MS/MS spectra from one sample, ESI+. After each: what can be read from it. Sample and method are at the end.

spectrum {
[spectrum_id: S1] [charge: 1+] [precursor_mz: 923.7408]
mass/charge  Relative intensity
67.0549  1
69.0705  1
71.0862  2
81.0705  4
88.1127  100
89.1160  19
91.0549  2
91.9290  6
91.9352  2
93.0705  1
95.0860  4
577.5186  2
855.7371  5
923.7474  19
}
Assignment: Ion formula probably C57H104KO6+. This ion alone may not settle the call. Much of the strong signal is not assigned to this ion. RT 16.7 min.

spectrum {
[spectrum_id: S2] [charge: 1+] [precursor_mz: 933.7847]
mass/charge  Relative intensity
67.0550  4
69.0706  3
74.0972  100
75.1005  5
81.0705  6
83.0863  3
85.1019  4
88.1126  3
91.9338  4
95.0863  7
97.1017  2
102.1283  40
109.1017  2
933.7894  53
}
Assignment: Ion formula probably C59H106NaO6+. Much of the strong signal is not assigned to this ion. RT 16.8 min.

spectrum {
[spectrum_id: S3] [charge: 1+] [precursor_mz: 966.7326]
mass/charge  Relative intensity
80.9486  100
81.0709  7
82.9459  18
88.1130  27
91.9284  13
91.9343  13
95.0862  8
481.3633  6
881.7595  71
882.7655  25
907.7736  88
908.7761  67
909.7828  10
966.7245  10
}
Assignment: Fragments with one fitting formula: 95.0862 C7H11+, 88.1130 C5H14N+, 81.0709 C6H9+. No confident formula. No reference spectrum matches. RT 16.8 min.

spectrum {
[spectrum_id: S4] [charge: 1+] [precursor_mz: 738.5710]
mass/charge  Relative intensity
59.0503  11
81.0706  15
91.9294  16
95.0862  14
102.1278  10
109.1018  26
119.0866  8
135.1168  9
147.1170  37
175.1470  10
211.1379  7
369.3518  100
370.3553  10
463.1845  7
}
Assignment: Fragments with one fitting formula: 119.0866 C9H11+, 109.1018 C8H13+, 102.1278 C6H16N+, 95.0862 C7H11+, 81.0706 C6H9+, 59.0503 C3H7O+. No confident formula. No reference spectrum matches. RT 16.8 min.

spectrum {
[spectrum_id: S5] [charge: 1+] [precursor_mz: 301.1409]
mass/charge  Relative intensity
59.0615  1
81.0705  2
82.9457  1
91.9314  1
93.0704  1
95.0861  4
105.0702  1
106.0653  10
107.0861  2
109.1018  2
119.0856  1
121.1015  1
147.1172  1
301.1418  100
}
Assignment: Ion formula probably C16H22NaO4+. Confidence 0.76. RT 16.8 min.
Assigned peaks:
  81.0705 C6H9+
  93.0704 C7H9+
  95.0861 C7H11+
  105.0702 C8H9+
  107.0861 C8H11+
  109.1018 C8H13+
  119.0856 C9H11+
  121.1015 C9H13+
  147.1172 C11H15+
  301.1418 precursor

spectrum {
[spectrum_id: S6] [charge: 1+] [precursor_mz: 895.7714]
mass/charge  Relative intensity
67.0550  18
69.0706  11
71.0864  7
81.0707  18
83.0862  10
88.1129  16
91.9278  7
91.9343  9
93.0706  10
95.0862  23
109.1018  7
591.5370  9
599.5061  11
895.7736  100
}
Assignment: Ion formula probably C56H104NaO6+. RT 16.8 min.
Assigned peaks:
  67.0550 C5H7+
  69.0706 C5H9+
  71.0864 C5H11+
  81.0707 C6H9+
  83.0862 C6H11+
  93.0706 C7H9+
  95.0862 C7H11+
  109.1018 C8H13+
  895.7736 precursor

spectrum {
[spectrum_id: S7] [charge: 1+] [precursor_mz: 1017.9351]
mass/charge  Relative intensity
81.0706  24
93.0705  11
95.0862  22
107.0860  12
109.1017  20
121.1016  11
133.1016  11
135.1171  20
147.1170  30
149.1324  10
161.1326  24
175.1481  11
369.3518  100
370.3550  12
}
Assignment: Fragments with one fitting formula: 133.1016 C10H13+, 121.1016 C9H13+, 109.1017 C8H13+, 107.0860 C8H11+, 95.0862 C7H11+, 93.0705 C7H9+, 81.0706 C6H9+. No confident formula. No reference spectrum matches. RT 16.8 min.

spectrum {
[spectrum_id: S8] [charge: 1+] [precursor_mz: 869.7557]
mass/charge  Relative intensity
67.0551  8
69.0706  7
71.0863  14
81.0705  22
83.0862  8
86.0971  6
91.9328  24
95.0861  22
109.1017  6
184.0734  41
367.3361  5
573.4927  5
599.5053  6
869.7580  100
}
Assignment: Fragments with one fitting formula: 109.1017 C8H13+, 95.0861 C7H11+, 86.0971 C5H12N+, 83.0862 C6H11+, 81.0705 C6H9+, 71.0863 C5H11+, 69.0706 C5H9+, 67.0551 C5H7+. No confident formula. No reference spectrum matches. RT 16.8 min.

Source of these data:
Species: Homo sapiens
Mass spectrometer: Q-Exactive
Preparation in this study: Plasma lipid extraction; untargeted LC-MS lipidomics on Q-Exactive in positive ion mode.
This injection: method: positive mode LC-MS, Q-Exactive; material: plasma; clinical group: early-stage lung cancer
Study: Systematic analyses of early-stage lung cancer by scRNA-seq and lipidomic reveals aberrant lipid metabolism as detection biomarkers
